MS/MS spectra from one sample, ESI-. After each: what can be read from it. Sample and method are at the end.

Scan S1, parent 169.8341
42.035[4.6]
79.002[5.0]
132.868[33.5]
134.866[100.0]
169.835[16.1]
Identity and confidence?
Likely inorganic or metal-containing ion. Confidence 0.65. Eluted at 1194 s. CE 77.

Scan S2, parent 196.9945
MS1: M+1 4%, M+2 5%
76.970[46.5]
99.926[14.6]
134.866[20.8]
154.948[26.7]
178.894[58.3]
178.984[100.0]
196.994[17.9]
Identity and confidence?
Likely inorganic or metal-containing ion. Confidence 0.80. Eluted at 1194 s. CE 77.

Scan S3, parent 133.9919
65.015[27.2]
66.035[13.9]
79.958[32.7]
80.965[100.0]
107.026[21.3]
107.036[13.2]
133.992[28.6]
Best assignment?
[M-H]- of C3H5NO3S, probably 2-cyanoethanesulfonic acid, N#CCCS(=O)(=O)O. A better scan would help confirm this. Confidence 0.73. The spectrum may be mixed. Eluted at 1195 s. CE 77.
Peak assignments: 80.965 = HO3S- (loss of C3H3N); 133.992 = C3H4NO3S- precursor
Ranked candidates for C3H5NO3S [M-H]-: 2-cyanoethanesulfonic acid, N#CCCS(=O)(=O)O (0.73); none of these (0.27)

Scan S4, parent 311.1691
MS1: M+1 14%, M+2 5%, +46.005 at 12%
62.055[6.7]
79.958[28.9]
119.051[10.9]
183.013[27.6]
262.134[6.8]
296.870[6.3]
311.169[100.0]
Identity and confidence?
Likely C11-LAS, CCCCCCC(CCCC)c1ccc(S(=O)(=O)O)cc1 or a close isomer (C17H28O3S, [M-H]-). Confidence 0.82. Eluted at 1195 s. CE 77.
Peak assignments: 119.051 = C8H7O-; 183.013 = C8H7O3S-; 311.169 = C17H27O3S- precursor
Ranked candidates for C17H28O3S [M-H]-: 4-undecan-3-ylbenzenesulfonic acid, CCCCCCCCC(CC)c1ccc(S(=O)(=O)O)cc1 (0.10); C11-LAS, CCCCCCC(CCCC)c1ccc(S(=O)(=O)O)cc1 (0.07); 4-undecan-6-ylbenzenesulfonic acid, CCCCCC(CCCCC)c1ccc(S(=O)(=O)O)cc1 (0.05); 4-undecan-2-ylbenzenesulfonic acid, CCCCCCCCCC(C)c1ccc(S(=O)(=O)O)cc1 (0.04); none of these (0.74)

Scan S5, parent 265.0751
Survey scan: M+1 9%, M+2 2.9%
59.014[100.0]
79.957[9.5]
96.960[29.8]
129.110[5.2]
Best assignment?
Best ion formula, uncertain: C10H17O6S-. A better scan would help confirm this. Confidence 0.86. Eluted at 1195 s. CE 77.
Peak assignments: 59.014 = C2H3O2-; 96.960 = HO4S-

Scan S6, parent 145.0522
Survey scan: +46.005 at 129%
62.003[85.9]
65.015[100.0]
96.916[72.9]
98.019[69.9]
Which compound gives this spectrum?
Ion C7H5N4-, likely [M-H]- of C7H6N4; structure open. Confidence 0.77. Eluted at 1195 s. CE 77.
Peak assignments: 62.003 = C4N- (loss of C3H5N3); 65.015 = C3HN2- (loss of C4H4N2)
Ranked candidates for C7H6N4 [M-H]-: pyrimido[2,1-c][1,2,4]triazepine, C1=CN2C=CC=NC2=NN=C1 (0.14); 1H-pyrimido[4,5-c]diazepine, C1=Cc2cncnc2NN=C1 (0.06); 1H-pyrido[2,3-c][1,2,5]triazepine, C1=NNc2ncccc2N=C1 (0.04); none of these (0.76)

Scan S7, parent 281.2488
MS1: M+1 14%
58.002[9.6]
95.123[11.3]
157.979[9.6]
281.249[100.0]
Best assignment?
Best ion formula, uncertain: C18H33O2-. Eluted at 1196 s. CE 77.

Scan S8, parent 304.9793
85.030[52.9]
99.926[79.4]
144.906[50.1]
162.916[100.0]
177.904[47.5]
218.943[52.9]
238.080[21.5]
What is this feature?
Likely inorganic or metal-containing ion. Confidence 0.80. Eluted at 1196 s. CE 77.

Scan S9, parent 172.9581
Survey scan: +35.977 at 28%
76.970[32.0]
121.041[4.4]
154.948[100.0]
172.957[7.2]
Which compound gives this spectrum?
Likely inorganic or metal-containing ion. A better scan would help confirm this. Confidence 0.78. Eluted at 1197 s. CE 77.

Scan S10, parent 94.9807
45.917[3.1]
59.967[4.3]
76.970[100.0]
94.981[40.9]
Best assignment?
Composition CH3O3S-; not identified further. A better scan would help confirm this. Confidence 0.90. Eluted at 1197 s. CE 77.
Peak assignments: 76.970 = CHO2S- (loss of H2O); 94.981 = CH3O3S- precursor
Ranked candidates for CH4O3S [M-H]-: Methanesulfonic acid, CS(=O)(=O)O (0.19); C=S(=O)(O)O (0.03); none of these (0.78)

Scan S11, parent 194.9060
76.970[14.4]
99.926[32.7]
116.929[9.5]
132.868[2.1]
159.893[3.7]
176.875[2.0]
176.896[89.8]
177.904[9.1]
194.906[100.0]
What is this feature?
Likely inorganic or metal-containing ion. Confidence 0.80. Eluted at 1197 s. CE 77.

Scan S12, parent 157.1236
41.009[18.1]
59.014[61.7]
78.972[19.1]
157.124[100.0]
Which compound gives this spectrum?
Ion C9H17O2-, likely [M-H]- of C9H18O2; structure open. Confidence 0.90. The spectrum may be mixed. Eluted at 1197 s. CE 77.
Peak assignments: 59.014 = C2H3O2- (loss of C7H14); 157.124 = C9H17O2- precursor
Ranked candidates for C9H18O2 [M-H]-: Heptyl acetate, CCCCCCCOC(C)=O (0.28); none of these (0.72)

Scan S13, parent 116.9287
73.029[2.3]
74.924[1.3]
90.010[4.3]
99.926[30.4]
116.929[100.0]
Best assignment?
Likely inorganic or metal-containing ion. Confidence 0.65. Eluted at 1198 s. CE 77.

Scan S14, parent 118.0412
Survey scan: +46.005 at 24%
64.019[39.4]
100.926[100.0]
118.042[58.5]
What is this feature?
Ion C6H4N3-, likely [M-H]- of C6H5N3; structure open. Eluted at 1199 s. CE 77.

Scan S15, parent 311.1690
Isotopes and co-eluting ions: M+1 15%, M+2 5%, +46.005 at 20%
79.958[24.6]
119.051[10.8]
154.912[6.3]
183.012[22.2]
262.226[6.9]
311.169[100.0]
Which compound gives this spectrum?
[M-H]- of C17H28O3S; a weak lead is 4-undecan-3-ylbenzenesulfonic acid, CCCCCCCCC(CC)c1ccc(S(=O)(=O)O)cc1 or something close to it. Confidence 0.51. Eluted at 1199 s. CE 77.
Peak assignments: 119.051 = C8H7O-; 183.012 = C8H7O3S-; 311.169 = C17H27O3S- precursor
Ranked candidates for C17H28O3S [M-H]-: 4-undecan-3-ylbenzenesulfonic acid, CCCCCCCCC(CC)c1ccc(S(=O)(=O)O)cc1 (0.10); C11-LAS, CCCCCCC(CCCC)c1ccc(S(=O)(=O)O)cc1 (0.06); 4-undecan-2-ylbenzenesulfonic acid, CCCCCCCCCC(C)c1ccc(S(=O)(=O)O)cc1 (0.04); none of these (0.80)

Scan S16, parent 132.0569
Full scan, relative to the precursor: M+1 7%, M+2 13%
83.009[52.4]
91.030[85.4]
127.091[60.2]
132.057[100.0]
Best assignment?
Ion C7H6N3-, likely [M-H]- of C7H7N3; structure open. Eluted at 1199 s. CE 77.

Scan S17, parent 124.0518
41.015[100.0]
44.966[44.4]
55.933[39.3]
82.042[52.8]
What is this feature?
Ion C5H6N3O-, likely [M-H]- of C5H7N3O; structure open. Confidence 0.80. The spectrum may be mixed. Eluted at 1200 s. CE 77.
Peak assignments: 82.042 = C3H4N3- (loss of C2H2O)

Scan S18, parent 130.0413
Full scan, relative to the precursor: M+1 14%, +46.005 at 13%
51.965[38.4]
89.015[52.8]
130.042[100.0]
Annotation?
Ion C7H4N3-, likely [M-H]- of C7H5N3; structure open. A better scan would help confirm this. Confidence 0.83. Eluted at 1200 s. CE 77.
Ranked candidates for C7H5N3 [M-H]-: 2-(1,3-dihydropyrrol-2-ylidene)propanedinitrile, N#CC(C#N)=C1CC=CN1 (0.07); 1,4,10-triazabicyclo[5.3.0]deca-2,3,5,7,9-pentaene, C1=Cn2nccc2C=CN=1 (0.04); none of these (0.89)

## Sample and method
Source: Escherichia coli
Acquired on: Thermo Orbitrap Exploris 240
Time: 0 h
Dose: 4x MIC
Material: bacterial cell pellet
Strain: clinical isolate
Project: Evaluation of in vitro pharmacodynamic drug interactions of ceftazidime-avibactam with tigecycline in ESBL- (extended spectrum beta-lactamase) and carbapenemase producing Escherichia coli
